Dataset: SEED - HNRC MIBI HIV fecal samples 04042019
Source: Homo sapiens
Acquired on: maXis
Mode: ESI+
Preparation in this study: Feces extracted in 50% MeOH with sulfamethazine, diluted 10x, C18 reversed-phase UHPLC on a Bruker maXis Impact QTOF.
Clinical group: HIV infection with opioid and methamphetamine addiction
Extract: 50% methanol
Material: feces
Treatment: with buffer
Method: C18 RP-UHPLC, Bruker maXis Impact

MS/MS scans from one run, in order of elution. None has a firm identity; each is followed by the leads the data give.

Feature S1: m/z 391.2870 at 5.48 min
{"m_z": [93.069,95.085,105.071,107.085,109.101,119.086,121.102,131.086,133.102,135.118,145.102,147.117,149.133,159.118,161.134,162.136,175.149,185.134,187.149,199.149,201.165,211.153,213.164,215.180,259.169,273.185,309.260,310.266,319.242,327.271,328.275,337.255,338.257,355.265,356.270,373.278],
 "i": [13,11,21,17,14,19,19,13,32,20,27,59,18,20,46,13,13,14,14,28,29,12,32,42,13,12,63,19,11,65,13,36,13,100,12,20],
 "annotation": ["C7H9+","C7H11+","C8H9+","C8H11+","C8H13+","C9H11+","C9H13+","C10H11+","C10H13+","C10H15+","C11H13+","C11H15+","C11H17+","C12H15+","C12H17+","","C13H19+","C14H17+","C14H19+","C15H19+","C15H21+","","C16H21+","C16H23+","C17H23O2+","C18H25O2+","C23H33+","","C24H31+","C23H35O+","","C24H33O+","","C24H35O2+","","C24H37O3+"]}
Result: C24H39O4+; most likely C24H38O4 as [M+H]+. No structure assigned. A better scan would help confirm this.
Candidates for C24H38O4 [M+H]+, with the chance of each: 30% Apocholic acid, CC(CCC(=O)O)C1CCC2=C3CCC4CC(O)CCC4(C)C3CC(O)C21C; 6% CC(CCC(=O)O)C1CCC2C3CCC4CCCCC4(C)C3C(=O)C(O)C12C; 5% 3beta-Hydroxy-11-oxo-5beta-cholan-24-oic Acid, CC(CCC(=O)O)C1CCC2C3CCC4CC(O)CCC4(C)C3C(=O)CC12C; 3% 3a,7k-chenodeoxy-cholic-acid, CC(CCC(=O)O)C1CCC2C3C(=O)CC4CC(O)CCC4(C)C3CCC12C; 56% none of these

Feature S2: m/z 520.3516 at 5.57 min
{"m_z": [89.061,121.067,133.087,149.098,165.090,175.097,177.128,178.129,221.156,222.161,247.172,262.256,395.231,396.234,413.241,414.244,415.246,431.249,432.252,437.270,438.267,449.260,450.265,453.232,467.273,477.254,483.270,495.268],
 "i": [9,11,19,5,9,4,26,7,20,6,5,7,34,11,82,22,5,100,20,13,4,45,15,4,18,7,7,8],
 "annotation": ["C4H9O2+","C8H9O+","C6H13O3+","C10H13O+","C10H13O2+","C8H15O4+","C12H17O+","","C14H21O2+","","C16H23O2+","C18H32N+","C18H35O9+","","","","","","","C21H41O9+","C20H40NO9+","","","","","","",""]}
Result: Tentative composition C26H50NO9+.

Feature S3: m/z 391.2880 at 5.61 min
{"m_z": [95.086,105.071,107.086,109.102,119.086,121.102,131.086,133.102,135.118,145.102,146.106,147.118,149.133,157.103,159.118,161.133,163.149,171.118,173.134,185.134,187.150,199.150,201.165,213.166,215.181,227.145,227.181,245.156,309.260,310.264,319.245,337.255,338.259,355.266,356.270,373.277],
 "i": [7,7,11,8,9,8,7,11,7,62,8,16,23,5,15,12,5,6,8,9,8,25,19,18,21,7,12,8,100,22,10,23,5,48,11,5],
 "annotation": ["C7H11+","C8H9+","C8H11+","C8H13+","C9H11+","C9H13+","C10H11+","C10H13+","C10H15+","C11H13+","","C11H15+","C11H17+","C12H13+","C12H15+","C12H17+","C12H19+","C13H15+","C13H17+","C14H17+","C14H19+","C15H19+","C15H21+","C16H21+","C16H23+","","C17H23+","C16H21O2+","C23H33+","","C24H31+","C24H33O+","","C24H35O2+","","C24H37O3+"]}
Result: Tentatively 12-Ketolithocholic acid, CC(CCC(=O)O)C1CCC2C3CCC4CC(O)CCC4(C)C3CC(=O)C12C (C24H38O4, [M+H]+). Class: Steroids and steroid derivatives.
Candidates for C24H38O4 [M+H]+, with the chance of each: 56% 12-Ketolithocholic acid, CC(CCC(=O)O)C1CCC2C3CCC4CC(O)CCC4(C)C3CC(=O)C12C; 5% CC(CC(O)C(=O)O)C1CCC2C3CCC4CCCCC4(C)C3CC(=O)C12C; 4% 7beta-Hydroxy-12-oxo-5beta-cholan-24-oic Acid, CC(CCC(=O)O)C1CCC2C3C(O)CC4CCCCC4(C)C3CC(=O)C12C; 35% none of these

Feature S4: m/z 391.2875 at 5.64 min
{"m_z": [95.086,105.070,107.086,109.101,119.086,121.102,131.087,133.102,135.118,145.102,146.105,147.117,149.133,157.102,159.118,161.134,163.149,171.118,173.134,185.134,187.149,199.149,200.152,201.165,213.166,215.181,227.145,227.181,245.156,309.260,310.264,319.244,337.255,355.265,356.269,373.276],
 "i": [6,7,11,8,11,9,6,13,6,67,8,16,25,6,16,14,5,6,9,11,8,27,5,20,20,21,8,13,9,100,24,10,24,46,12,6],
 "annotation": ["C7H11+","C8H9+","C8H11+","C8H13+","C9H11+","C9H13+","C10H11+","C10H13+","C10H15+","C11H13+","","C11H15+","C11H17+","C12H13+","C12H15+","C12H17+","C12H19+","C13H15+","C13H17+","C14H17+","C14H19+","C15H19+","","C15H21+","C16H21+","C16H23+","","C17H23+","C16H21O2+","C23H33+","","C24H31+","C24H33O+","C24H35O2+","","C24H37O3+"]}
Result: C24H39O4+; most likely C24H38O4 as [M+H]+. No structure assigned. Class: Steroids and steroid derivatives. A better scan would help confirm this.
Candidates for C24H38O4 [M+H]+, with the chance of each: 30% Apocholic acid, CC(CCC(=O)O)C1CCC2=C3CCC4CC(O)CCC4(C)C3CC(O)C21C; 7% CC(CCC(=O)O)C1CCC2C3CCC4CCCCC4(C)C3C(=O)C(O)C12C; 5% 3beta-Hydroxy-11-oxo-5beta-cholan-24-oic Acid, CC(CCC(=O)O)C1CCC2C3CCC4CC(O)CCC4(C)C3C(=O)CC12C; 4% 3a,7k-chenodeoxy-cholic-acid, CC(CCC(=O)O)C1CCC2C3C(=O)CC4CC(O)CCC4(C)C3CCC12C; 54% none of these

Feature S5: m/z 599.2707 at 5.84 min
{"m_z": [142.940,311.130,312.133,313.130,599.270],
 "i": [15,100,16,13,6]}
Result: Tentative composition C34H37N4O6+. What was isolated is the M+2 isotope of that ion.

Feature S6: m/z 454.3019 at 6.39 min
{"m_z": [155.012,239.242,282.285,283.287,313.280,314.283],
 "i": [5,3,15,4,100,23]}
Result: Tentative composition C22H42N2NaO6+. What was isolated is the M+1 isotope of that ion.

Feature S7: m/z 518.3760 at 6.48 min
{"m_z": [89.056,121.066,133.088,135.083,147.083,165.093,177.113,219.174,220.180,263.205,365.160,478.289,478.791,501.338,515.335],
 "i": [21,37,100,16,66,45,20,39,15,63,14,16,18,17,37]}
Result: The ion is C27H52NO8+. Some main peaks are unassigned, so the spectrum may be mixed.

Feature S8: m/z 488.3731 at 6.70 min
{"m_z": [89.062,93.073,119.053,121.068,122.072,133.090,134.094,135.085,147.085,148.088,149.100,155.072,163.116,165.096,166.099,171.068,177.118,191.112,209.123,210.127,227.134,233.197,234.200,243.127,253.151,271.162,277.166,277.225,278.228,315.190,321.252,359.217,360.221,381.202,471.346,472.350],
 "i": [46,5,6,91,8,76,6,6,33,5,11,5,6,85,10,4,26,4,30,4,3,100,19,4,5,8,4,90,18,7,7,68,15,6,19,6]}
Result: Tentative composition C30H50NO4+. This ion alone may not settle the call. Some main peaks are unassigned, so the spectrum may be mixed.

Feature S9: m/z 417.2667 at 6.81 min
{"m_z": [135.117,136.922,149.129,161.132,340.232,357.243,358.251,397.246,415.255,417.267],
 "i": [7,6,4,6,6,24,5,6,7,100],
 "annotation": ["C10H15+","","","C12H17+","","C20H37O3S+","","","","C22H41O5S+ (precursor)"]}
Result: Tentative composition C22H41O5S+. This ion alone may not settle the call.

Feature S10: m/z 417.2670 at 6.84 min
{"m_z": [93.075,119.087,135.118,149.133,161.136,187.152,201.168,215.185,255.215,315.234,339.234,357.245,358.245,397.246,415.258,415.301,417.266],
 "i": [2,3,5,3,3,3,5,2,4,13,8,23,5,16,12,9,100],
 "annotation": ["","","C10H15+","C11H17+","C9H21S+","C11H23S+","C12H25S+","C13H27S+","C16H31S+","","C20H35O2S+","C20H37O3S+","","","","","C22H41O5S+ (precursor)"]}
Result: Tentative composition C22H41O5S+. This ion alone may not settle the call.

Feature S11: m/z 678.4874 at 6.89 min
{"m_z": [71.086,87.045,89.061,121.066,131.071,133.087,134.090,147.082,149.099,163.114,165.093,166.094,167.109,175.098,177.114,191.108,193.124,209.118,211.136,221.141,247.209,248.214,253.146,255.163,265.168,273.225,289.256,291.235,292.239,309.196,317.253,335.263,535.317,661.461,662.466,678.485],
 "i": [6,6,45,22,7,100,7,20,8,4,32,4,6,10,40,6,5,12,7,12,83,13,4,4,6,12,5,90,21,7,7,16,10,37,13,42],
 "annotation": ["C5H11+","C4H7O2+","C4H9O2+","C8H9O+","C6H11O3+","C6H13O3+","","C10H11O+","","C11H15O+","C10H13O2+","","","C8H15O4+","C8H17O4+","C12H15O2+","C12H17O2+","C12H17O3+","","","C17H27O+","","C14H21O4+","","","C19H29O+","C20H33O+","C19H31O2+","","","","","C26H47O11+","C35H65O11+","","C35H68NO11+ (precursor)"]}
Result: Tentative composition C35H68NO11+. A better scan would help confirm this.
Candidates for C35H64O11 [M+NH4]+, with the chance of each: 17% CCCCCCCCCc1ccc(OCCOCCOCCOCCOCCOCCOCCOCCOCCOCCO)cc1; 10% CCCCCCC(C)(C)c1ccc(OCCOCCOCCOCCOCCOCCOCCOCCOCCOCCO)cc1; 73% none of these

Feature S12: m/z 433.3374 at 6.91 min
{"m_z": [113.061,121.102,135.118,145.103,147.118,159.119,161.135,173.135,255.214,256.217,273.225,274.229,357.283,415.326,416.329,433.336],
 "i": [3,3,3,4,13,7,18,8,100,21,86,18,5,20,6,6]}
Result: The ion is C27H45O4+. Some main peaks are unassigned, so the spectrum may be mixed.

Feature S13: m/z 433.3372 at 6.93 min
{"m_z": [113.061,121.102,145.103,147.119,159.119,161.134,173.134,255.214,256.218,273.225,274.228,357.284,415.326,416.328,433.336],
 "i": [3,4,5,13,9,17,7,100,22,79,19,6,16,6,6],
 "annotation": ["","","C11H13+","","C12H15+","C12H17+","C13H17+","C19H27+","","C19H29O+","","","C27H43O3+","","C27H45O4+ (precursor)"]}
Result: Tentatively Barbourgenin, CC1C2C(CC3C4CCC5CC(O)CCC5(C)C4CCC32C)OC12CCC(CO)CO2 or a related isomer (C27H44O4, [M+H]+).

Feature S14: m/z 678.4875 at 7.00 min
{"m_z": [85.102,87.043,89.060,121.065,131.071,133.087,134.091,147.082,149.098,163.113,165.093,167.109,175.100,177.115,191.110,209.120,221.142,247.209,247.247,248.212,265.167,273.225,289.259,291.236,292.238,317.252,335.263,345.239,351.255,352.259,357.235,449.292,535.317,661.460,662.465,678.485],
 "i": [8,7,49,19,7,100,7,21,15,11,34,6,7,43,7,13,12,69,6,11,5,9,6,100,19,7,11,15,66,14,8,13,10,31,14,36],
 "annotation": ["C6H13+","C4H7O2+","C4H9O2+","C8H9O+","C6H11O3+","C6H13O3+","","C10H11O+","C10H13O+","C11H15O+","C10H13O2+","","","","","","","C17H27O+","","","","C19H29O+","","C19H31O2+","","","","C22H33O3+","C21H35O4+","","","","C26H47O11+","C35H65O11+","","C35H68NO11+ (precursor)"]}
Result: Tentative composition C35H68NO11+. A better scan would help confirm this.

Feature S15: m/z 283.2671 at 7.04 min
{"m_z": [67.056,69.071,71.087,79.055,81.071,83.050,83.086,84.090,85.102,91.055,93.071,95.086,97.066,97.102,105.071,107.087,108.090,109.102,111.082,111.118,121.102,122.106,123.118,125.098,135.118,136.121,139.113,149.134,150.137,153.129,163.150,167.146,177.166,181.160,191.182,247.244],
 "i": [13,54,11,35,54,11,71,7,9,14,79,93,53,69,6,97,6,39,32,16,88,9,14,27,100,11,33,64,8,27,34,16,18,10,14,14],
 "annotation": ["C5H7+","C5H9+","C5H11+","C6H7+","C6H9+","C5H7O+","C6H11+","","C6H13+","C7H7+","C7H9+","C7H11+","C6H9O+","C7H13+","C8H9+","C8H11+","","C8H13+","C7H11O+","C8H15+","C9H13+","","C9H15+","C8H13O+","C10H15+","","C9H15O+","C11H17+","","C10H17O+","","","","C12H21O+","","C18H31+"]}
Result: C18H35O2+; most likely C18H34O2 as [M+H]+. No structure assigned.

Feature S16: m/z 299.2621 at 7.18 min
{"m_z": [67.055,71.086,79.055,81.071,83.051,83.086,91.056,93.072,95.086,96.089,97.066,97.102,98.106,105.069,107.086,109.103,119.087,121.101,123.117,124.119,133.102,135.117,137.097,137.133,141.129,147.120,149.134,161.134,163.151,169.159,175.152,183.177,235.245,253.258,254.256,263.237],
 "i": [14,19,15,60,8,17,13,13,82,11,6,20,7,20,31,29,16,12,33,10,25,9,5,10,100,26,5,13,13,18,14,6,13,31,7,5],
 "annotation": ["C5H7+","C5H11+","C6H7+","C6H9+","","C6H11+","","","C7H11+","","C6H9O+","C7H13+","","C8H9+","C8H11+","C8H13+","C9H11+","C9H13+","C9H15+","","C10H13+","C10H15+","C9H13O+","C10H17+","C9H17O+","","C11H17+","C12H17+","","C11H21O+","","","C17H31+","","","C18H31O+"]}
Result: Tentatively 10-Oxooctadecanoic acid, CCCCCCCCC(=O)CCCCCCCCC(=O)O (C18H34O3, [M+H]+). Class: Fatty Acyls.
Candidates for C18H34O3 [M+H]+, with the chance of each: 65% 10-Oxooctadecanoic acid, CCCCCCCCC(=O)CCCCCCCCC(=O)O; 35% none of these
